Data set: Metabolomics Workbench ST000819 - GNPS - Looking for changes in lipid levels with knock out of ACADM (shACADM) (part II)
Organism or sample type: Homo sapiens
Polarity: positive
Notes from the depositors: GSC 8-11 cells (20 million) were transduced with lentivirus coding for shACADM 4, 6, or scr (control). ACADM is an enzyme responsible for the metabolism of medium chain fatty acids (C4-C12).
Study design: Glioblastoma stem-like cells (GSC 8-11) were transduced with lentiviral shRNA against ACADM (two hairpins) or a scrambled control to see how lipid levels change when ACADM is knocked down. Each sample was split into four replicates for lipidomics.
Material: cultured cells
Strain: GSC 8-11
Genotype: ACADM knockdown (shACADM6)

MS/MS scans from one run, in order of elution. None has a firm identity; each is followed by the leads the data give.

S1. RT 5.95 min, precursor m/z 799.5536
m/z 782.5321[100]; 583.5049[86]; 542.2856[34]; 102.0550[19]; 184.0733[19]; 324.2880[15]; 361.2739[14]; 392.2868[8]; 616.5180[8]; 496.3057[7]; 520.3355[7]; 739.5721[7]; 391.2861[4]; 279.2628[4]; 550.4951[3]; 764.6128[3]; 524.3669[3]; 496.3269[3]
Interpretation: Neutral losses: NH3 to 782.5321. By mass alone: 102.0550 C4H8NO2+. No confident formula. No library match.

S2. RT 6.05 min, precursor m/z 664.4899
m/z 523.4711[100] = C33H63O4+; 664.4888[59] = precursor; 549.4839[13]
Interpretation: Ion C35H71NO8P+, likely [M+H]+ of C35H70NO8P; structure open. Class: Glycerophospholipids.

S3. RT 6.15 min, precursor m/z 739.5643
m/z 739.5702[100] = precursor; 680.4963[23] = C37H72NNaO6P+; 556.5064[15]; 598.4868[4]; 549.4778[1]; 720.5549[1]; 737.2403[1]; 624.4978[1]
Interpretation: Ion C40H81N2NaO6P+, likely [M+Na]+ of C40H81N2O6P; structure open. Class: Sphingolipids.

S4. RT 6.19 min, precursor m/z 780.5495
m/z 780.5481[100] = precursor; 721.4766[13] = C39H71NaO8P+; 597.4847[10]; 591.5331[9]; 575.5023[3]; 146.9811[1] = C2H5NaO4P+; 763.5455[1]; 184.0728[1]; 722.5565[1]; 759.5717[1]
Interpretation: Best ion formula, uncertain: C42H80NNaO8P+. The call may need more than this one scan.

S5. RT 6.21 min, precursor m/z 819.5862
m/z 603.5324[100]; 802.5579[17] = C43H81NO10P+; 819.5847[16] = precursor; 732.5544[4]
Interpretation: Best ion formula, uncertain: C43H84N2O10P+.
Possible structures for C43H80NO10P [M+NH4]+ (probability): 46% CCCCCCCCC=CCCCCCCCC(=O)OCC(COP(=O)(O)OCC(N)C(=O)OC)OC(=O)CCCCCCCC=CCCCCCCCC; 54% other

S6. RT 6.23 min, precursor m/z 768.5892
m/z 627.5253[100]; 184.0732[40] = C5H15NO4P+; 709.4794[13]; 626.5173[12]; 585.4849[9] = C38H65O4+; 625.5181[8]; 760.5734[3]; 759.5645[3]; 563.5056[3]; 583.5438[2]; 758.5724[2]
Interpretation: A weak lead: PC O-36:4, C44H82NO7P, [M+H]+.

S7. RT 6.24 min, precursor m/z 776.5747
m/z 776.5740[100] = precursor; 591.5346[36] = C38H71O4+; 184.0727[11] = C5H15NO4P+; 496.3401[4] = C24H51NO7P+; 577.5184[2] = C37H69O4+; 768.5446[2]; 746.5670[1]; 339.2879[1]; 718.5806[1]; 497.3437[1]; 525.3616[1]
Interpretation: Likely the lipid PC 34:1;O (C42H82NO9P, [M+H]+).

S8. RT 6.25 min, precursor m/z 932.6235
m/z 655.5637[100] = C43H75O4+; 932.6201[19] = precursor; 915.5901[16] = C49H88O13P+
Interpretation: Ion C49H91NO13P+, likely [M+NH4]+ of C49H87O13P; structure open. A better scan would help confirm this.

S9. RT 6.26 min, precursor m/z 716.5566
m/z 575.5017[100] = C37H67O4+; 184.0737[12] = C5H15NO4P+
Interpretation: Best ion formula, uncertain: C40H79NO7P+.

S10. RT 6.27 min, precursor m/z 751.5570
m/z 734.5350[100] = C39H77NO9P+; 535.5082[94]; 751.5554[82] = precursor; 494.2860[52] = C23H45NO8P+; 693.5612[39]; 102.0558[24] = C4H8NO2+; 324.2902[11] = C20H38NO2+; 313.2729[11] = C19H37O3+; 279.2682[7] = C19H35O+; 184.0748[7] = C12H10NO+; 496.3049[6] = C23H47NO8P+; 466.2555[5] = C21H41NO8P+; 692.5563[4]; 610.5204[3]
Interpretation: Best ion formula, uncertain: C39H80N2O9P+.

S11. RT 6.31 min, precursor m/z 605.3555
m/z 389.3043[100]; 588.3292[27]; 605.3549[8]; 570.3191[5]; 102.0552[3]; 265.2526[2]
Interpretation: Neutral losses: NH3 to 588.3292. Tentative formulas, best first: C36H49N2O6+ (95% of fragment height); C31H49N4O8+ (95% of fragment height); C34H50N2NaO6+ (95% of fragment height). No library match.

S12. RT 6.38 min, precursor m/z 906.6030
m/z 629.5493[100] = C41H73O4+; 906.6049[21] = precursor; 889.5782[18] = C47H86O13P+; 341.3029[4]
Interpretation: A weak lead: PI 38:3, C47H85O13P, [M+NH4]+.

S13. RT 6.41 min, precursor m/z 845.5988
m/z 629.5479[100]; 828.5721[17] = C45H83NO10P+; 845.5994[16] = precursor
Interpretation: Likely the lipid PS 39:3 (C45H82NO10P, [M+NH4]+).

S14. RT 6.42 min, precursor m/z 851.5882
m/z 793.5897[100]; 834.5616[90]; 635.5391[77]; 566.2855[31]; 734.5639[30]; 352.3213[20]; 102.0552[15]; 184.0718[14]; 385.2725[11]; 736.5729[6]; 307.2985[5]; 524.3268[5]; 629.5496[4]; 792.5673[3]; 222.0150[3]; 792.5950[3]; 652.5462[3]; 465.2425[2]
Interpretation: Neutral losses: NH3 to 834.5616. By mass alone: 102.0552 C4H8NO2+. No confident formula. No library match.

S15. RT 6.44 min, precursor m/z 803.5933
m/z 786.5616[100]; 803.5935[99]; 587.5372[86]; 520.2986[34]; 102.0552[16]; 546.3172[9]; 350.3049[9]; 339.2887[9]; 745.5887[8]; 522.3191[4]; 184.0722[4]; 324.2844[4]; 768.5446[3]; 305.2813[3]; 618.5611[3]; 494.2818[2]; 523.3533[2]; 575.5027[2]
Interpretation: Best ion formula, uncertain: C48H84O7P+. This ion alone may not settle the call.

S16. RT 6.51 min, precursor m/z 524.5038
m/z 506.4937[100] = C33H64NO2+; 250.2528[42] = C17H32N+; 524.5038[17] = precursor; 236.2371[16] = C16H30N+; 488.4830[11] = C33H62NO+; 264.2698[10] = C18H34N+; 268.2638[7] = C17H34NO+; 238.2521[3]
Interpretation: A weak lead: Cer 33:1;O2, C33H65NO3, [M+H]+.

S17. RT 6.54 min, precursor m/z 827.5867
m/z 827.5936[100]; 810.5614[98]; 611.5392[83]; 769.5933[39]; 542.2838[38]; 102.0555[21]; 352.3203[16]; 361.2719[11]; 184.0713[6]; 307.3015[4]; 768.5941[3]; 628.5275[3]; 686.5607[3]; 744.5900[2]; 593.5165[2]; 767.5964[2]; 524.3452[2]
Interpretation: Neutral losses: NH3 to 810.5614. By mass alone: 102.0555 C4H8NO2+. No confident formula. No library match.

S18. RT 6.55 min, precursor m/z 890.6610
m/z 705.5751[100]; 872.6403[25] = C48H90NO12+; 548.5369[21] = C36H70NO2+; 761.5894[17] = C46H81O8+; 264.2672[5] = C18H34N+; 566.5591[3]; 184.0739[3]; 760.5779[3]; 530.5306[3]; 760.6026[3]
Interpretation: A weak lead: Hex2Cer 36:1;O2, C48H91NO13, [M+H]+.

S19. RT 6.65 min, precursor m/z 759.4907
m/z 184.0726[100] = C5H15NO4P+; 605.5471[20]; 185.0747[16]; 618.5459[4]
Interpretation: Likely the lipid PS 33:4 (C39H68NO10P, [M+NH4]+).

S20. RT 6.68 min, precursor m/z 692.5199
m/z 551.5026[100] = C35H67O4+; 692.5223[55] = precursor; 577.5178[20]
Interpretation: A weak lead: PE 32:0, C37H74NO8P, [M+H]+.

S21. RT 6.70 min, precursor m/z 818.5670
m/z 760.5841[100]; 677.5496[80] = C45H73O4+; 184.0731[25] = C5H15NO4P+; 633.5718[8]; 339.2885[3]
Interpretation: Best ion formula, uncertain: C47H81NO8P+. Class: Glycerophospholipids.

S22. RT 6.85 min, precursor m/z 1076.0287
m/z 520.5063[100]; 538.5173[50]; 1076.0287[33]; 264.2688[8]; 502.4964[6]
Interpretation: The ion is C68H135N2O6+. Some main peaks are unassigned, so the spectrum may be mixed.

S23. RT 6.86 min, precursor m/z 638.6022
m/z 638.6039[100] = precursor; 311.2932[12] = C20H39O2+; 283.2624[11] = C18H35O2+; 523.4806[1]; 523.4623[1]; 636.5458[1]
Interpretation: Best ion formula, uncertain: C40H80NO4+. A better scan would help confirm this.

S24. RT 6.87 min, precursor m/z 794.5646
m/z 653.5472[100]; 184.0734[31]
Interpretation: Best ion formula, uncertain: C45H81NO8P+.

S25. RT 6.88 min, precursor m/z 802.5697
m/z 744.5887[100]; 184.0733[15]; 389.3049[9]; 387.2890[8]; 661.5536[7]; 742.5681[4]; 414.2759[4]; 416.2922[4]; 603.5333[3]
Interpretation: Best ion formula, uncertain: C47H81NO7P+. A better scan would help confirm this.
